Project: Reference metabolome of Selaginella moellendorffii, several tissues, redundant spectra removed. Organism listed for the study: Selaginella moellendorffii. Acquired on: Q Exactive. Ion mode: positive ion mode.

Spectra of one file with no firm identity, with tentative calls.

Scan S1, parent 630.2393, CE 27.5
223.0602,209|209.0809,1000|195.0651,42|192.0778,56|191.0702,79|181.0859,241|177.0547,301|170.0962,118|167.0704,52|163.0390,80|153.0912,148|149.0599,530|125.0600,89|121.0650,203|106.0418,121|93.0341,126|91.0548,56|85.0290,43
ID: Likely formula C28H36O15 ([M+NH4]+, ion C28H40NO15+). (p = 0.90).
Peaks:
  223.0602 C11H11O5+
  209.0809 C11H13O4+
  195.0651 C10H11O4+
  191.0702 C11H11O3+
  181.0859 C10H13O3+
  177.0547 C10H9O3+
  170.0962 C12H12N+
  167.0704 C9H11O3+
  163.0390 C9H7O3+
  153.0912 C9H13O2+
  149.0599 C9H9O2+
  125.0600 C7H9O2+
  121.0650 C8H9O+
  106.0418 C7H6O+•
  93.0341 C6H5O+
  91.0548 C7H7+
  85.0290 C4H5O2+

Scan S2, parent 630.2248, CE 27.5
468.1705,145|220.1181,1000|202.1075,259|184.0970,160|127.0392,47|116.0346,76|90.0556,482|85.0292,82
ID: Tentative formulas, best first: C24H40NO18+, score 0.89. Assuming C24H40NO18+: fragments: 468.1705 C18H30NO13+, 220.1181 C9H18NO5+, 202.1075 C9H16NO4+, 184.0970 C9H14NO3+, 127.0392 C6H7O3+, 116.0346 C4H6NO3+, 90.0556 C3H8NO2+, 85.0292 C4H5O2+.

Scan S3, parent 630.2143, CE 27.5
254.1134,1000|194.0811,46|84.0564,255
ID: Tentative formulas, best first: C26H36N3O15+, score 0.18.

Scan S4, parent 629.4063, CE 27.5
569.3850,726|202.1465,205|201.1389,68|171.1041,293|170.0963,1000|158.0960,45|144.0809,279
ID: Tentative formulas, best first: C38H53N4O4+, score 0.13. Losses from the precursor: C2H4O2 to 569.3850. Small ions: 170.0963 C12H12N+, 144.0809 C10H10N+.

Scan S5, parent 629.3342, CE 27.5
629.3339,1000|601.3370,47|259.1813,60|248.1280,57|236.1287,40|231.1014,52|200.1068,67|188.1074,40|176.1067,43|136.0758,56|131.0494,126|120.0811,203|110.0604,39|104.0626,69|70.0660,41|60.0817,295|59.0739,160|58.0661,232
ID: Small ions: 136.0758 C8H10NO+, 120.0811 C8H10N+, 110.0604 C6H8NO+.

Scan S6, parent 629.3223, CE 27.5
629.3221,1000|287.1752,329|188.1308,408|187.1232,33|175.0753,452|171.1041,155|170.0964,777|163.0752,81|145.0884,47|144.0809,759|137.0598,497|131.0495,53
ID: Tentative formulas, best first: C37H45N2O7+, score 0.20. Small ions: 170.0964 C12H12N+, 144.0809 C10H10N+.

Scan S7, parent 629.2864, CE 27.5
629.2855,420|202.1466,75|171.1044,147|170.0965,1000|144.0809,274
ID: Tentative formulas, best first: C36H41N2O8+, score 0.24. Small ions: 170.0965 C12H12N+, 144.0809 C10H10N+.

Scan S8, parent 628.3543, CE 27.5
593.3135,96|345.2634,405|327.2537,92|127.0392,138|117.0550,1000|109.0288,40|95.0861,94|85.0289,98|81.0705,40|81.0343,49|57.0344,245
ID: Tentative formulas, best first: C28H54NO14+, score 0.53. The first would be C28H50O14 as [M+NH4]+. Assuming C28H54NO14+: assigned ions: 345.2634 C19H37O5+, 327.2537 C19H35O4+, 127.0392 C6H7O3+, 117.0550 C5H9O3+, 109.0288 C6H5O2+, 95.0861 C7H11+, 85.0289 C4H5O2+, 81.0705 C6H9+, 81.0343 C5H5O+, 57.0344 C3H5O+.

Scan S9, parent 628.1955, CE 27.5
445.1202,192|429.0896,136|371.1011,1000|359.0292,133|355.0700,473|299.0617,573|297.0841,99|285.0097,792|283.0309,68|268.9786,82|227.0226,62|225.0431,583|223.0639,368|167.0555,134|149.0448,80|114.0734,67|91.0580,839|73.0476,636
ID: Reads as siloxane background ion. (p = 0.95)

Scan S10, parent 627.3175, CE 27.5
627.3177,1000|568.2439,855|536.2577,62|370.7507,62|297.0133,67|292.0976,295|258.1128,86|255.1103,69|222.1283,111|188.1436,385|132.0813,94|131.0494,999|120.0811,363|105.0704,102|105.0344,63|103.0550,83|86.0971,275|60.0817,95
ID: Losses from the precursor: C3H9N to 568.2439. Small ions: 132.0813 C9H10N+, 120.0811 C8H10N+, 105.0704 C8H9+, 103.0550 C8H7+, 86.0971 C5H12N+.

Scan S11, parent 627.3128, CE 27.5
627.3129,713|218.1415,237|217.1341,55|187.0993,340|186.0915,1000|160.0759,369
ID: Tentative formulas, best first: C30H47N2O12+, score 0.25.

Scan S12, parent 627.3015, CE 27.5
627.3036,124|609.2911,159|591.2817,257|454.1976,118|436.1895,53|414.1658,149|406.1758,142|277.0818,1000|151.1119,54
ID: Losses from the precursor: H2O to 609.2911, 2 H2O to 591.2817. Small ions: 151.1119 C10H15O+.

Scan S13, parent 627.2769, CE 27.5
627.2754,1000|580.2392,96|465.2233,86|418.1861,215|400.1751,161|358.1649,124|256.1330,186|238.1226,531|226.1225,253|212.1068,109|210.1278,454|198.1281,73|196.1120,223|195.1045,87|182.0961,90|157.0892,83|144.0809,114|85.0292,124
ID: Tentative formulas, best first: C29H43N2O13+, score 0.29. Losses from the precursor: C6H10O5 to 465.2233. Small ions: 144.0809 C10H10N+.

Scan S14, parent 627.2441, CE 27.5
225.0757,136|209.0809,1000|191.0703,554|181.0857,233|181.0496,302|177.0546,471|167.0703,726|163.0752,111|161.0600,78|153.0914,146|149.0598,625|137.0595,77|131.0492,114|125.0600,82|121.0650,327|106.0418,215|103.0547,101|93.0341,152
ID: Best ion formula, uncertain: C33H39O12+. (p = 0.59).
Peaks:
  225.0757 C11H13O5+
  209.0809 C11H13O4+
  191.0703 C11H11O3+
  181.0857 C10H13O3+
  181.0496 C9H9O4+
  177.0546 C10H9O3+
  167.0703 C9H11O3+
  163.0752 C10H11O2+
  161.0600 C10H9O2+
  153.0914 C9H13O2+
  149.0598 C9H9O2+
  137.0595 C8H9O2+
  131.0492 C9H7O+
  125.0600 C7H9O2+
  121.0650 C8H9O+
  106.0418 C7H6O+•
  103.0547 C8H7+
  93.0341 C6H5O+

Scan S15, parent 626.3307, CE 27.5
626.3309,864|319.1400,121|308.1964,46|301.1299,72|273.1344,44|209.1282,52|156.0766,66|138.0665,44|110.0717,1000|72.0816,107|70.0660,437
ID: Small ions: 156.0766 C6H10N3O2+, 110.0717 C5H8N3+.

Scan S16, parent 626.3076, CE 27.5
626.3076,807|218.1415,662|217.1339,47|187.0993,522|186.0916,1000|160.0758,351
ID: Tentative formulas, best first: C33H44N3O9+, score 0.16.

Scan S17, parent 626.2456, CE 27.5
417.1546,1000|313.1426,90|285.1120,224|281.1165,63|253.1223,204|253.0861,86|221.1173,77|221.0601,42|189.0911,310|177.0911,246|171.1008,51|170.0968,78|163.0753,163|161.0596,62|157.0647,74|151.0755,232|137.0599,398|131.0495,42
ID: Best ion formula, uncertain: C29H40NO14+. (p = 0.59).
Peaks:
  417.1546 C22H25O8+
  285.1120 C17H17O4+
  253.1223 C17H17O2+
  253.0861 C16H13O3+
  221.1173 C13H17O3+
  221.0601 C15H9O2+
  189.0911 C12H13O2+
  177.0911 C11H13O2+
  170.0968 C12H12N+
  163.0753 C10H11O2+
  161.0596 C10H9O2+
  157.0647 C11H9O+
  151.0755 C9H11O2+
  137.0599 C8H9O2+
  131.0495 C9H7O+

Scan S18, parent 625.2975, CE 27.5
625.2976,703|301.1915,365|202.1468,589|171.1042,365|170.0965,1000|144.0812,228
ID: Tentative formulas, best first: C30H45N2O12+, score 0.21. Losses from the precursor: C12H20O10 to 301.1915. Small ions: 170.0965 C12H12N+, 144.0812 C10H10N+.

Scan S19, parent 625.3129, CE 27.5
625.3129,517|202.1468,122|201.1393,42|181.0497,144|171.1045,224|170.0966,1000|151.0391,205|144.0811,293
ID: Tentative formulas, best first: C34H45N2O9+, score 0.21. Small ions: 170.0966 C12H12N+, 144.0811 C10H10N+.

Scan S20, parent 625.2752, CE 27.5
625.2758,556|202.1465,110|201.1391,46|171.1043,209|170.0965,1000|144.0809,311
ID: Small ions: 170.0965 C12H12N+, 144.0809 C10H10N+.

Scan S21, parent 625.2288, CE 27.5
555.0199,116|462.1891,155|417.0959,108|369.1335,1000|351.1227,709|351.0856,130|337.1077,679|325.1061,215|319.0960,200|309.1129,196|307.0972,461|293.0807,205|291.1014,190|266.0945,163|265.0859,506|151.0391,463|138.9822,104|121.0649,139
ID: Best ion formula, uncertain: C33H37O12+. (p = 0.60).
Peaks:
  462.1891 C24H30O9+•
  369.1335 C21H21O6+
  351.1227 C21H19O5+
  337.1077 C20H17O5+
  319.0960 C20H15O4+
  309.1129 C19H17O4+
  307.0972 C19H15O4+
  293.0807 C18H13O4+
  291.1014 C19H15O3+
  266.0945 C17H14O3+•
  265.0859 C17H13O3+
  151.0391 C8H7O3+
  121.0649 C8H9O+

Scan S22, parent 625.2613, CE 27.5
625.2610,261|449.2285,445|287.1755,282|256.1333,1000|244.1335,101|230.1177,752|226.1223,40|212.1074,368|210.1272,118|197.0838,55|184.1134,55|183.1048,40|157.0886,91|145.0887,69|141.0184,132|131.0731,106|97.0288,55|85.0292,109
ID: Tentative formulas, best first: C29H41N2O13+, score 0.10. Losses from the precursor: C6H8O6 to 449.2285. Small ions: 141.0184 C6H5O4+, 97.0288 C5H5O2+.

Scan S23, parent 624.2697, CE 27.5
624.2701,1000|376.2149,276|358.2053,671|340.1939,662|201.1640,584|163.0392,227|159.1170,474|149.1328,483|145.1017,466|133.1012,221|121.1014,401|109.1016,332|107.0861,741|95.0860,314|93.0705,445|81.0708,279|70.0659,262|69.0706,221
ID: Small ions: 159.1170 C12H15+, 149.1328 C11H17+, 145.1017 C11H13+, 133.1012 C10H13+, 121.1014 C9H13+, 109.1016 C8H13+, 107.0861 C8H11+, 95.0860 C7H11+, 93.0705 C7H9+.

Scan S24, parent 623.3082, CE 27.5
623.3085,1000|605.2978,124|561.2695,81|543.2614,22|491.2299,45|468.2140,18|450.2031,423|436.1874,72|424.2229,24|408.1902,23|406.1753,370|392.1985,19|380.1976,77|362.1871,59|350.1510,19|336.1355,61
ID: Tentative formulas, best first: C33H43N4O8+, score 0.24. Losses from the precursor: H2O to 605.2978.

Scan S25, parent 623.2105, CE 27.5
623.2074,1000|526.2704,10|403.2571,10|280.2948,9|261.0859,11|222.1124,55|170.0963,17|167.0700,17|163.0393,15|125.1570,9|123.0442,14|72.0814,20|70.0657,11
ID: Small ions: 170.0963 C12H12N+, 123.0442 C7H7O2+, 72.0814 C4H10N+, 70.0657 C4H8N+.
